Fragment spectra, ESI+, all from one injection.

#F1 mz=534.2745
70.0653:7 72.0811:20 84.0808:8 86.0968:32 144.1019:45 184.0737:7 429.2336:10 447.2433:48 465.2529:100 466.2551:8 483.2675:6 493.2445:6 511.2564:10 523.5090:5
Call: Fragments with one fitting formula: 144.1019 C7H14NO2+, 86.0968 C5H12N+, 84.0808 C5H10N+, 72.0811 C4H10N+, 70.0653 C4H8N+. No formula scored well. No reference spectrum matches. tR 283 s.

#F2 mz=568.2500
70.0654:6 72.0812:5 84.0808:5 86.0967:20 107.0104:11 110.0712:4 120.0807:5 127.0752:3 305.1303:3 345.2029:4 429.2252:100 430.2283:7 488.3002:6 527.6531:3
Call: Fragments with one fitting formula: 120.0807 C8H10N+, 86.0967 C5H12N+, 70.0654 C4H8N+. Often a marker: 86.0967 (leucine or isoleucine immonium); isomers are possible. No formula scored well. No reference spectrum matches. tR 283 s.

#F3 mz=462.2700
81.0702:12[C6H9+] 107.0856:13[C8H11+] 126.0221:100[C2H8NO3S+] 145.1012:15[C11H13+] 159.1170:16[C12H15+] 199.1482:19[C15H19+] 208.0641:20[C7H14NO4S+] 209.1326:40[C16H17+] 213.1639:17[C16H21+] 227.1436:30[C16H19O+] 227.1786:15 319.2424:39[C24H31+] 337.2527:75[C24H33O+] 462.2677:55[C26H40NO4S+ precursor]
Call: Ion formula probably C26H40NO4S+. (p = 0.64). tR 283 s.

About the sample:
Species: Mus musculus
Mass spectrometer: Q Exactive
Study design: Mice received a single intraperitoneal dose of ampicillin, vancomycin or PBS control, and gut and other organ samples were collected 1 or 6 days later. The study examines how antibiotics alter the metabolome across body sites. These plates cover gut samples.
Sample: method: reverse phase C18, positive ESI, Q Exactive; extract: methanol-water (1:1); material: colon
Data set: ABX 3D Mouse Plates 1-16
Repository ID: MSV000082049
